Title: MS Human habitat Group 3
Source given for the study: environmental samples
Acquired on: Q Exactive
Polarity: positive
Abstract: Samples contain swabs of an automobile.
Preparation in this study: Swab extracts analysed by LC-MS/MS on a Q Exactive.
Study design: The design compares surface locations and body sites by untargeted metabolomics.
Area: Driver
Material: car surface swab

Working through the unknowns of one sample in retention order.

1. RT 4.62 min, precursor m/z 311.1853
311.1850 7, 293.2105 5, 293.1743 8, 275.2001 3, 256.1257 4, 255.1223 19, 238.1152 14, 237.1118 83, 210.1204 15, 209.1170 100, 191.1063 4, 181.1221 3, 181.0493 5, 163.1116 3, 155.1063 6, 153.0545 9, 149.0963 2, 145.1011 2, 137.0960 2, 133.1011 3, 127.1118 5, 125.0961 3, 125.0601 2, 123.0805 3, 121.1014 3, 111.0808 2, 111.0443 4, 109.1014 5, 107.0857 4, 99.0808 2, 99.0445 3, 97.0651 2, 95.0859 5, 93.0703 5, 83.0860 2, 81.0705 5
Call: Ion C17H27O5+, likely [M+H]+ of C17H26O5; structure open.
Peak formulas, by exact mass: m/z 81.0705 C6H9+; m/z 93.0703 C7H9+; m/z 95.0859 C7H11+; m/z 109.1014 C8H13+; m/z 111.0443 C6H7O2+; m/z 127.1118 C8H15O+; m/z 153.0545 C8H9O3+; m/z 155.1063 C9H15O2+; m/z 181.0493 C9H9O4+; m/z 191.1063 C12H15O2+; m/z 209.1170 C12H17O3+; m/z 237.1118 C13H17O4+ loss of C4H10O; m/z 255.1223 C13H19O5+ loss of C4H8; m/z 293.1743 C17H25O4+ loss of H2O; m/z 311.1850 C17H27O5+ (precursor)

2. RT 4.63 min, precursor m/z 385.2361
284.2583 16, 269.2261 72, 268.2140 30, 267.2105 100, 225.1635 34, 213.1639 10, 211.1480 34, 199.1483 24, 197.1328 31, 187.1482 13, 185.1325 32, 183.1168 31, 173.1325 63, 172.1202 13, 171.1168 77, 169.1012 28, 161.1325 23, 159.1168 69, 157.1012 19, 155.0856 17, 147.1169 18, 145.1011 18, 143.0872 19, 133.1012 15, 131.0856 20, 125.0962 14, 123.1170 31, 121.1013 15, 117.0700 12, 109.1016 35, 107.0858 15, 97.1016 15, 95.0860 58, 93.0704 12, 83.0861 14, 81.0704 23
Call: [M+H-H2O]+ of C24H34O5; a weak lead is Abiesadine f, CC(C)c1ccc2c(c1)C(O)CC1C(C)(COC(=O)CCC(=O)O)CCCC21C or something close to it.
Candidates for C24H34O5 [M+H-H2O]+, with the chance of each: Abiesadine f, CC(C)c1ccc2c(c1)C(O)CC1C(C)(COC(=O)CCC(=O)O)CCCC21C, p=0.14; not listed, p=0.86
Peak formulas, by exact mass: m/z 81.0704 C6H9+; m/z 83.0861 C6H11+; m/z 93.0704 C7H9+; m/z 95.0860 C7H11+; m/z 97.1016 C7H13+; m/z 107.0858 C8H11+; m/z 109.1016 C8H13+; m/z 117.0700 C9H9+; m/z 121.1013 C9H13+; m/z 123.1170 C9H15+; m/z 125.0962 C8H13O+; m/z 131.0856 C10H11+; m/z 133.1012 C10H13+; m/z 145.1011 C11H13+; m/z 147.1169 C11H15+; m/z 155.0856 C12H11+; m/z 157.1012 C12H13+; m/z 159.1168 C12H15+; m/z 161.1325 C12H17+; m/z 169.1012 C13H13+; m/z 171.1168 C13H15+; m/z 173.1325 C13H17+; m/z 183.1168 C14H15+; m/z 185.1325 C14H17+; m/z 187.1482 C14H19+; m/z 197.1328 C15H17+; m/z 199.1483 C15H19+; m/z 211.1480 C16H19+; m/z 213.1639 C16H21+; m/z 225.1635 C17H21+; m/z 267.2105 C20H27+; m/z 269.2261 C20H29+

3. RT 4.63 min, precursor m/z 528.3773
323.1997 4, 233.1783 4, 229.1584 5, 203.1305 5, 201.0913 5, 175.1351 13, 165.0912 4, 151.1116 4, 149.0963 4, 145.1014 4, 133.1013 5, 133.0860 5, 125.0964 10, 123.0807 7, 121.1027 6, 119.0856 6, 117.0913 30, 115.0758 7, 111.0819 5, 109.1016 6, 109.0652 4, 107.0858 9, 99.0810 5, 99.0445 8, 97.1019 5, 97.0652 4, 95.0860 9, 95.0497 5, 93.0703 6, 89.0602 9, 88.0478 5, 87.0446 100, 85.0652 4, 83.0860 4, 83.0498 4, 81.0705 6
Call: Small ions: 125.0964 C8H13O+, 123.0807 C8H11O+, 119.0856 C9H11+, 117.0913 C6H13O2+, 115.0758 C6H11O2+, 109.1016 C8H13+, 107.0858 C8H11+, 99.0445 C5H7O2+, 95.0860 C7H11+, 93.0703 C7H9+, 89.0602 C4H9O2+, 87.0446 C4H7O2+, 81.0705 C6H9+. Formula: undetermined. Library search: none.

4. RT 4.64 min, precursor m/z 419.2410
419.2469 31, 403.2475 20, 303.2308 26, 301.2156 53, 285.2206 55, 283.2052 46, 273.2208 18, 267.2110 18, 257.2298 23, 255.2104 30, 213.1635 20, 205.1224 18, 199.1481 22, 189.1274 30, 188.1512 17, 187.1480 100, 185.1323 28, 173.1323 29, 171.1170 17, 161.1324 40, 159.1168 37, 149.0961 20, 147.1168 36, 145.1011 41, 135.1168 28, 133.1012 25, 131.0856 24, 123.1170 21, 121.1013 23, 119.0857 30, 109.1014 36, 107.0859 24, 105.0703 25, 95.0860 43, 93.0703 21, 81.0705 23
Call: Small ions: 173.1323 C13H17+, 171.1170 C13H15+, 161.1324 C12H17+, 159.1168 C12H15+, 149.0961 C10H13O+, 147.1168 C11H15+, 145.1011 C11H13+, 135.1168 C10H15+, 133.1012 C10H13+, 131.0856 C10H11+, 123.1170 C9H15+, 121.1013 C9H13+, 119.0857 C9H11+, 109.1014 C8H13+, 107.0859 C8H11+, 105.0703 C8H9+, 95.0860 C7H11+, 93.0703 C7H9+, 81.0705 C6H9+. Tentative formulas, best first: C24H35O6+, score 0.30. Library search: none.

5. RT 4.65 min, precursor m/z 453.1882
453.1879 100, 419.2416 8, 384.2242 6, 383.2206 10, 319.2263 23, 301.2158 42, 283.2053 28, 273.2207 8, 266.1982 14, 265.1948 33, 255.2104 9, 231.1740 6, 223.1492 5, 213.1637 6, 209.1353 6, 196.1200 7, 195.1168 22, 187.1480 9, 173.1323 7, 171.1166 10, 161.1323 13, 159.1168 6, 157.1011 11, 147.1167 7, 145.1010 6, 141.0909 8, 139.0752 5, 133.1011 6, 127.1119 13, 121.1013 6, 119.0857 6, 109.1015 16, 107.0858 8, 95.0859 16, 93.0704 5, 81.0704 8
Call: Ion formula probably C24H30NaO7+. This ion alone may not settle the call.
Peak formulas, by exact mass: m/z 81.0704 C6H9+; m/z 93.0704 C7H9+; m/z 95.0859 C7H11+; m/z 107.0858 C8H11+; m/z 109.1015 C8H13+; m/z 119.0857 C9H11+; m/z 121.1013 C9H13+; m/z 127.1119 C8H15O+; m/z 133.1011 C10H13+; m/z 139.0752 C8H11O2+; m/z 141.0909 C8H13O2+; m/z 145.1010 C11H13+; m/z 147.1167 C11H15+; m/z 157.1011 C12H13+; m/z 159.1168 C12H15+; m/z 161.1323 C12H17+; m/z 171.1166 C13H15+; m/z 173.1323 C13H17+; m/z 187.1480 C14H19+; m/z 195.1168 C15H15+; m/z 213.1637 C16H21+; m/z 223.1492 C17H19+; m/z 231.1740 C16H23O+; m/z 255.2104 C19H27+; m/z 265.1948 C20H25+; m/z 283.2053 C20H27O+; m/z 301.2158 C20H29O2+; m/z 453.1879 C24H30NaO7+ (precursor)

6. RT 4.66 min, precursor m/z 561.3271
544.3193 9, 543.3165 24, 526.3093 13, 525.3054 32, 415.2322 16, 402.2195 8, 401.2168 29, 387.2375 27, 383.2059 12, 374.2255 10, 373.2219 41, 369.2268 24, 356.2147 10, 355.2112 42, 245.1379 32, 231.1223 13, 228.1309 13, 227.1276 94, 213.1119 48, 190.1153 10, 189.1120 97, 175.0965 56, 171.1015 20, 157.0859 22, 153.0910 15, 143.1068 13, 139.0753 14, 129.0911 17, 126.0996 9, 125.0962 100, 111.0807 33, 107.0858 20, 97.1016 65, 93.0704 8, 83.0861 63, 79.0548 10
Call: Ion formula probably C28H49O11+.
Peak formulas, by exact mass: m/z 79.0548 C6H7+; m/z 83.0861 C6H11+; m/z 93.0704 C7H9+; m/z 97.1016 C7H13+; m/z 107.0858 C8H11+; m/z 111.0807 C7H11O+; m/z 125.0962 C8H13O+; m/z 129.0911 C7H13O2+; m/z 139.0753 C8H11O2+; m/z 143.1068 C8H15O2+; m/z 153.0910 C9H13O2+; m/z 157.0859 C8H13O3+; m/z 171.1015 C9H15O3+; m/z 175.0965 C8H15O4+; m/z 189.1120 C9H17O4+; m/z 213.1119 C11H17O4+; m/z 227.1276 C12H19O4+; m/z 231.1223 C11H19O5+; m/z 245.1379 C12H21O5+; m/z 355.2112 C19H31O6+; m/z 369.2268 C20H33O6+; m/z 373.2219 C19H33O7+; m/z 383.2059 C20H31O7+; m/z 387.2375 C20H35O7+; m/z 401.2168 C20H33O8+; m/z 415.2322 C21H35O8+; m/z 525.3054 C28H45O9+ loss of 2 H2O; m/z 543.3165 C28H47O10+ loss of H2O

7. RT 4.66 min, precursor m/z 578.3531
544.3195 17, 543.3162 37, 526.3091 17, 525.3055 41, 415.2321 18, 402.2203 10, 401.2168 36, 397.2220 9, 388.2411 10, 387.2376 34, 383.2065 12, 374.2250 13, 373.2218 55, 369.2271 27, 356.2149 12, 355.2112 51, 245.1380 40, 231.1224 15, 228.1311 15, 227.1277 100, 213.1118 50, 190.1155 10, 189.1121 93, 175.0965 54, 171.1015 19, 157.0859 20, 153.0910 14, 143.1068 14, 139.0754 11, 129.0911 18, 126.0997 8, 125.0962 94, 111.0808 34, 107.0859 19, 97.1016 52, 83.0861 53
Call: Ion formula probably C28H52NO11+.
Peak formulas, by exact mass: m/z 83.0861 C6H11+; m/z 97.1016 C7H13+; m/z 107.0859 C8H11+; m/z 111.0808 C7H11O+; m/z 125.0962 C8H13O+; m/z 129.0911 C7H13O2+; m/z 139.0754 C8H11O2+; m/z 143.1068 C8H15O2+; m/z 153.0910 C9H13O2+; m/z 157.0859 C8H13O3+; m/z 171.1015 C9H15O3+; m/z 175.0965 C8H15O4+; m/z 189.1121 C9H17O4+; m/z 213.1118 C11H17O4+; m/z 227.1277 C12H19O4+; m/z 231.1224 C11H19O5+; m/z 245.1380 C12H21O5+; m/z 355.2112 C19H31O6+; m/z 369.2271 C20H33O6+; m/z 373.2218 C19H33O7+; m/z 387.2376 C20H35O7+; m/z 401.2168 C20H33O8+; m/z 415.2321 C21H35O8+; m/z 525.3055 C28H45O9+ loss of 2 H2O + NH3; m/z 543.3162 C28H47O10+ loss of H2O + NH3

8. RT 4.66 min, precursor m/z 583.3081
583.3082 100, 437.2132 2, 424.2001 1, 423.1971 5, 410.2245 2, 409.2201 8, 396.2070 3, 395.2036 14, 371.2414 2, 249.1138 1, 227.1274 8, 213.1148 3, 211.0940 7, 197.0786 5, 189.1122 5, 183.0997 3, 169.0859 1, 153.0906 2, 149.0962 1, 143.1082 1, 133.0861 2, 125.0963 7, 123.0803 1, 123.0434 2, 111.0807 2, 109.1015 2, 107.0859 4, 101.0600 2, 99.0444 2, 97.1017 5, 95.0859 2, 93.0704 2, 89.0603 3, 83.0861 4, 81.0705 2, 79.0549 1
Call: Ion formula probably C28H48NaO11+.
Peak formulas, by exact mass: m/z 79.0549 C6H7+; m/z 81.0705 C6H9+; m/z 83.0861 C6H11+; m/z 89.0603 C4H9O2+; m/z 93.0704 C7H9+; m/z 95.0859 C7H11+; m/z 97.1017 C7H13+; m/z 99.0444 C5H7O2+; m/z 101.0600 C5H9O2+; m/z 107.0859 C8H11+; m/z 109.1015 C8H13+; m/z 111.0807 C7H11O+; m/z 123.0434 C7H7O2+; m/z 123.0803 C8H11O+; m/z 125.0963 C8H13O+; m/z 133.0861 C6H13O3+; m/z 149.0962 C10H13O+; m/z 153.0906 C9H13O2+; m/z 169.0859 C9H13O3+; m/z 183.0997 C8H16NaO3+; m/z 189.1122 C9H17O4+; m/z 197.0786 C8H14NaO4+; m/z 211.0940 C9H16NaO4+; m/z 227.1274 C12H19O4+; m/z 371.2414 C18H36NaO6+; m/z 395.2036 C19H32NaO7+; m/z 409.2201 C20H34NaO7+; m/z 437.2132 C21H34NaO8+; m/z 583.3082 C28H48NaO11+ (precursor)

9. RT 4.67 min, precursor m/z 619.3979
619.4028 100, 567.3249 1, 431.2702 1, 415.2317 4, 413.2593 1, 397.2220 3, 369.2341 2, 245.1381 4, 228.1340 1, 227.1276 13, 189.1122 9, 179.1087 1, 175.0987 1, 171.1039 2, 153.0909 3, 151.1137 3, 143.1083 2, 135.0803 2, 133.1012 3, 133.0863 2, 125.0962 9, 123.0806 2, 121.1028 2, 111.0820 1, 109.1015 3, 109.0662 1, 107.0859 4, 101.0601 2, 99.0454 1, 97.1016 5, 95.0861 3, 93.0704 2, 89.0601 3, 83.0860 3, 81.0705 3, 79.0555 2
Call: Small ions: 133.1012 C10H13+, 133.0863 C6H13O3+, 125.0962 C8H13O+, 123.0806 C8H11O+, 109.1015 C8H13+, 107.0859 C8H11+, 101.0601 C5H9O2+, 97.1016 C7H13+, 95.0861 C7H11+, 93.0704 C7H9+, 89.0601 C4H9O2+, 83.0860 C6H11+, 81.0705 C6H9+. Possible markers: 89.0601 (polyethylene glycol unit). Formula: undetermined. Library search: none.

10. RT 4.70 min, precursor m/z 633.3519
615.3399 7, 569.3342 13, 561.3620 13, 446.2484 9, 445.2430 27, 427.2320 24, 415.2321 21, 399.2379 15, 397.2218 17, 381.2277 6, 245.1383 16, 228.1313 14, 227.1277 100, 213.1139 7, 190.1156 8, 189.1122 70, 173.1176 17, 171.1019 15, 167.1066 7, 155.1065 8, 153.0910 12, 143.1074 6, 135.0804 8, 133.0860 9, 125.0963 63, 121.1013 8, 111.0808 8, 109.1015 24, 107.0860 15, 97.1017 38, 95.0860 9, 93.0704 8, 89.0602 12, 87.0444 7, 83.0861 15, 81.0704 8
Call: Small ions: 173.1176 C9H17O3+, 171.1019 C9H15O3+, 143.1074 C8H15O2+, 135.0804 C9H11O+, 133.0860 C6H13O3+, 125.0963 C8H13O+, 121.1013 C9H13+, 111.0808 C7H11O+, 109.1015 C8H13+, 107.0860 C8H11+, 97.1017 C7H13+, 95.0860 C7H11+, 93.0704 C7H9+, 89.0602 C4H9O2+, 87.0444 C4H7O2+, 83.0861 C6H11+, 81.0704 C6H9+. Formula: undetermined. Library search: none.

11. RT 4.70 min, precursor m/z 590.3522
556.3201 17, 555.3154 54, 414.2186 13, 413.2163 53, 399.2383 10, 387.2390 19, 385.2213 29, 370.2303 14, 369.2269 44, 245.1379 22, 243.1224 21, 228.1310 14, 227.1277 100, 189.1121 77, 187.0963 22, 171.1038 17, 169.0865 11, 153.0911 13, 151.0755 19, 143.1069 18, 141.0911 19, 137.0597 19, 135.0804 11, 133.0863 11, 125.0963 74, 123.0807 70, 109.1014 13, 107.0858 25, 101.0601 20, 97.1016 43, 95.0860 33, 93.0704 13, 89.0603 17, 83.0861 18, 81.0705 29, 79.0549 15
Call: Ion formula probably C29H52NO11+.
Peak formulas, by exact mass: m/z 79.0549 C6H7+; m/z 81.0705 C6H9+; m/z 83.0861 C6H11+; m/z 89.0603 C4H9O2+; m/z 93.0704 C7H9+; m/z 95.0860 C7H11+; m/z 97.1016 C7H13+; m/z 101.0601 C5H9O2+; m/z 107.0858 C8H11+; m/z 109.1014 C8H13+; m/z 123.0807 C8H11O+; m/z 125.0963 C8H13O+; m/z 133.0863 C6H13O3+; m/z 135.0804 C9H11O+; m/z 137.0597 C8H9O2+; m/z 141.0911 C8H13O2+; m/z 143.1069 C8H15O2+; m/z 151.0755 C9H11O2+; m/z 153.0911 C9H13O2+; m/z 169.0865 C9H13O3+; m/z 171.1038 C12H13N+•; m/z 187.0963 C9H15O4+; m/z 189.1121 C9H17O4+; m/z 227.1277 C12H19O4+; m/z 243.1224 C12H19O5+; m/z 245.1379 C12H21O5+; m/z 369.2269 C20H33O6+; m/z 385.2213 C20H33O7+; m/z 387.2390 C20H35O7+; m/z 399.2383 C21H35O7+; m/z 413.2163 C21H33O8+; m/z 555.3154 C29H47O10+ loss of H2O + NH3

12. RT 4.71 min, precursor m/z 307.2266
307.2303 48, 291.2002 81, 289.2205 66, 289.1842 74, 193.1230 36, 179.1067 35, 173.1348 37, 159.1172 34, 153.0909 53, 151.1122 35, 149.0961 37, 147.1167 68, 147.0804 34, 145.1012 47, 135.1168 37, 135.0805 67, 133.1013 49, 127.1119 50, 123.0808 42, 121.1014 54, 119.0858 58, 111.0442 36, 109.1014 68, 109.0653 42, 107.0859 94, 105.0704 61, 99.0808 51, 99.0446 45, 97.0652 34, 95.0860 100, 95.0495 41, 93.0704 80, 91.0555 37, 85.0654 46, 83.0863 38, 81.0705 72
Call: Ion C19H31O3+, likely [M+H]+ of C19H30O3; structure open.
Peak formulas, by exact mass: m/z 81.0705 C6H9+; m/z 83.0863 C6H11+; m/z 85.0654 C5H9O+; m/z 93.0704 C7H9+; m/z 95.0495 C6H7O+; m/z 95.0860 C7H11+; m/z 97.0652 C6H9O+; m/z 99.0446 C5H7O2+; m/z 99.0808 C6H11O+; m/z 105.0704 C8H9+; m/z 107.0859 C8H11+; m/z 109.0653 C7H9O+; m/z 109.1014 C8H13+; m/z 111.0442 C6H7O2+; m/z 119.0858 C9H11+; m/z 121.1014 C9H13+; m/z 123.0808 C8H11O+; m/z 127.1119 C8H15O+; m/z 133.1013 C10H13+; m/z 135.0805 C9H11O+; m/z 135.1168 C10H15+; m/z 145.1012 C11H13+; m/z 147.0804 C10H11O+; m/z 147.1167 C11H15+; m/z 149.0961 C10H13O+; m/z 151.1122 C10H15O+; m/z 153.0909 C9H13O2+; m/z 159.1172 C12H15+; m/z 179.1067 C11H15O2+; m/z 193.1230 C12H17O2+; m/z 307.2303 C19H31O3+ (precursor)

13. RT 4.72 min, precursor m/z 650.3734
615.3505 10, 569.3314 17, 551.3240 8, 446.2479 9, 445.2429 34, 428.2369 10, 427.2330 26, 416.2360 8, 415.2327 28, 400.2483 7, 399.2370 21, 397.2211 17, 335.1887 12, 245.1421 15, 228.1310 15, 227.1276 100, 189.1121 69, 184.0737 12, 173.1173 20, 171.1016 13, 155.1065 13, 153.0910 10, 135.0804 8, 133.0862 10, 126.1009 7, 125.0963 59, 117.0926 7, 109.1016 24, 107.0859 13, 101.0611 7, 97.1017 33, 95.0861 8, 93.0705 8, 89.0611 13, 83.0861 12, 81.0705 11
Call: Ion formula probably C31H56NO13+.
Peak formulas, by exact mass: m/z 81.0705 C6H9+; m/z 83.0861 C6H11+; m/z 93.0705 C7H9+; m/z 95.0861 C7H11+; m/z 97.1017 C7H13+; m/z 107.0859 C8H11+; m/z 109.1016 C8H13+; m/z 125.0963 C8H13O+; m/z 133.0862 C6H13O3+; m/z 135.0804 C9H11O+; m/z 153.0910 C9H13O2+; m/z 155.1065 C9H15O2+; m/z 171.1016 C9H15O3+; m/z 173.1173 C9H17O3+; m/z 184.0737 C9H12O4+•; m/z 189.1121 C9H17O4+; m/z 227.1276 C12H19O4+; m/z 245.1421 C15H19NO2+•; m/z 335.1887 C22H25NO2+•; m/z 397.2211 C21H33O7+; m/z 399.2370 C21H35O7+; m/z 415.2327 C21H35O8+; m/z 427.2330 C22H35O8+; m/z 445.2429 C22H37O9+; m/z 551.3240 C30H47O9+ loss of CH9NO4; m/z 569.3314 C30H49O10+ loss of CH7NO3

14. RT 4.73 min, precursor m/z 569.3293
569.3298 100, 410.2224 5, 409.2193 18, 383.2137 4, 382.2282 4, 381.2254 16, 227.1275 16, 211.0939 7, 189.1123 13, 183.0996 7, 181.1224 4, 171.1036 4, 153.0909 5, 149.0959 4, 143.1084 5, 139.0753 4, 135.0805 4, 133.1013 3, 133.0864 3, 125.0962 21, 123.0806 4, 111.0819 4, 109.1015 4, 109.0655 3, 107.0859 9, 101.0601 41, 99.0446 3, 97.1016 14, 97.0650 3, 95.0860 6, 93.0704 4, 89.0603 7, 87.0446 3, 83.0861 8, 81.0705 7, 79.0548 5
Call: Ion C28H50NaO10+, likely [M+Na]+ of C28H50O10; structure open. This ion alone may not settle the call.
Peak formulas, by exact mass: m/z 79.0548 C6H7+; m/z 81.0705 C6H9+; m/z 83.0861 C6H11+; m/z 87.0446 C4H7O2+; m/z 89.0603 C4H9O2+; m/z 93.0704 C7H9+; m/z 95.0860 C7H11+; m/z 97.0650 C6H9O+; m/z 97.1016 C7H13+; m/z 99.0446 C5H7O2+; m/z 101.0601 C5H9O2+; m/z 107.0859 C8H11+; m/z 109.0655 C7H9O+; m/z 109.1015 C8H13+; m/z 123.0806 C8H11O+; m/z 125.0962 C8H13O+; m/z 133.0864 C6H13O3+; m/z 133.1013 C10H13+; m/z 135.0805 C9H11O+; m/z 139.0753 C8H11O2+; m/z 149.0959 C10H13O+; m/z 153.0909 C9H13O2+; m/z 181.1224 C11H17O2+; m/z 183.0996 C8H16NaO3+; m/z 189.1123 C9H17O4+; m/z 211.0939 C9H16NaO4+; m/z 227.1275 C12H19O4+; m/z 381.2254 C19H34NaO6+; m/z 409.2193 C20H34NaO7+; m/z 569.3298 C28H50NaO10+ (precursor)

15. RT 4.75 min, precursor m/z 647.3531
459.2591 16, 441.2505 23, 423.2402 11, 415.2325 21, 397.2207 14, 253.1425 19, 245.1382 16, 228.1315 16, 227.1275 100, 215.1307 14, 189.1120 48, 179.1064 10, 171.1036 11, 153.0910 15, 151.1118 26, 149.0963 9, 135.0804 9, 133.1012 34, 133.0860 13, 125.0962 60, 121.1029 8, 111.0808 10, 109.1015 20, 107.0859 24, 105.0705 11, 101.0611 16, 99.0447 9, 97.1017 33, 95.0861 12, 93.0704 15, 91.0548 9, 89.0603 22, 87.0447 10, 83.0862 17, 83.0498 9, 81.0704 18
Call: Small ions: 151.1118 C10H15O+, 149.0963 C10H13O+, 135.0804 C9H11O+, 133.1012 C10H13+, 133.0860 C6H13O3+, 125.0962 C8H13O+, 111.0808 C7H11O+, 109.1015 C8H13+, 107.0859 C8H11+, 105.0705 C8H9+, 99.0447 C5H7O2+, 97.1017 C7H13+, 95.0861 C7H11+, 93.0704 C7H9+, 91.0548 C7H7+, 89.0603 C4H9O2+, 87.0447 C4H7O2+, 83.0862 C6H11+, 83.0498 C5H7O+, 81.0704 C6H9+. Possible markers: 89.0603 (polyethylene glycol unit). Tentative formulas, best first: C34H51N2O10+, score 0.18; C32H56O11P+, score 0.09. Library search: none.

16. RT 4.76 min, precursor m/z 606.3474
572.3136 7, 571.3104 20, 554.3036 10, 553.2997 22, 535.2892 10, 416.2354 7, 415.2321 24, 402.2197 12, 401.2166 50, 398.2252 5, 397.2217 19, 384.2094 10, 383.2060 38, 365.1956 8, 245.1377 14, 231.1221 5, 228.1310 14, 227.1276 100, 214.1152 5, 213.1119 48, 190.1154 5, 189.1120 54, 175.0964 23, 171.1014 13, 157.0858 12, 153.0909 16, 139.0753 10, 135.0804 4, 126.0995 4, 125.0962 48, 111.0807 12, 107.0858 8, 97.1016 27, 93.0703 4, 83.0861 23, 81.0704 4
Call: Ion formula probably C29H52NO12+.
Peak formulas, by exact mass: m/z 81.0704 C6H9+; m/z 83.0861 C6H11+; m/z 93.0703 C7H9+; m/z 97.1016 C7H13+; m/z 107.0858 C8H11+; m/z 111.0807 C7H11O+; m/z 125.0962 C8H13O+; m/z 135.0804 C9H11O+; m/z 139.0753 C8H11O2+; m/z 153.0909 C9H13O2+; m/z 157.0858 C8H13O3+; m/z 171.1014 C9H15O3+; m/z 175.0964 C8H15O4+; m/z 189.1120 C9H17O4+; m/z 213.1119 C11H17O4+; m/z 227.1276 C12H19O4+; m/z 231.1221 C11H19O5+; m/z 245.1377 C12H21O5+; m/z 383.2060 C20H31O7+; m/z 397.2217 C21H33O7+; m/z 401.2166 C20H33O8+; m/z 415.2321 C21H35O8+; m/z 535.2892 C29H43O9+ loss of H9NO3; m/z 553.2997 C29H45O10+ loss of 2 H2O + NH3; m/z 571.3104 C29H47O11+ loss of H2O + NH3
